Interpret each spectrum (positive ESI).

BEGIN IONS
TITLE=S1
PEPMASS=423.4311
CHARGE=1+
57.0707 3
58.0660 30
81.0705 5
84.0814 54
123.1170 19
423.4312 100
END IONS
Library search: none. No formula scored well. Low-mass fragments fit 123.1170 C9H15+, 84.0814 C5H10N+. Often a marker: 84.0814 (lysine or pipecolate immonium); isomers are possible. tR 5.2 min.

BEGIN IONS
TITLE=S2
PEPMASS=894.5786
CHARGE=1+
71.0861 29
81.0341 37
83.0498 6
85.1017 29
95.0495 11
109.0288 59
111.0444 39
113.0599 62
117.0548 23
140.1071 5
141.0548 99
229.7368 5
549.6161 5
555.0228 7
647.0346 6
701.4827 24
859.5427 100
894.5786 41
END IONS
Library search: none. No formula scored well. Low-mass fragments fit 141.0548 C7H9O3+, 140.1071 C8H14NO+, 117.0548 C5H9O3+, 113.0599 C6H9O2+, 111.0444 C6H7O2+, 109.0288 C6H5O2+, 95.0495 C6H7O+, 85.1017 C6H13+, 83.0498 C5H7O+, 81.0341 C5H5O+, 71.0861 C5H11+. tR 6.8 min.

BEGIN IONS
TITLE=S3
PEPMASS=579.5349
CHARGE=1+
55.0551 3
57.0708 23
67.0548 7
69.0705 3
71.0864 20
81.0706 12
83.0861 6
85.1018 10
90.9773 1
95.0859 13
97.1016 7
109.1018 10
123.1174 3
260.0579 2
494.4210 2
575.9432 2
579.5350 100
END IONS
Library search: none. No formula scored well. Low-mass fragments fit 123.1174 C9H15+, 109.1018 C8H13+, 97.1016 C7H13+, 95.0859 C7H11+, 85.1018 C6H13+, 83.0861 C6H11+, 69.0705 C5H9+, 67.0548 C5H7+. tR 7.3 min.

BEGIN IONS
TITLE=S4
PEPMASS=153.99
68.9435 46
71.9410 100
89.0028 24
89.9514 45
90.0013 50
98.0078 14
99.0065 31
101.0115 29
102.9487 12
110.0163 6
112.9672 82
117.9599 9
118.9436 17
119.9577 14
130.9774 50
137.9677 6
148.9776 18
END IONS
Likely inorganic or metal-containing ion. tR 8.1 min.

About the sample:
Sample origin: Botrytis cinerea
Acquired on: Q Exactive Plus
Preparation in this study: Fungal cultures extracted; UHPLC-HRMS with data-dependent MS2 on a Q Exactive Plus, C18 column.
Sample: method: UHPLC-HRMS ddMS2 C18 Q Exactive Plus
Project: environmental fungi dataset 01
Repository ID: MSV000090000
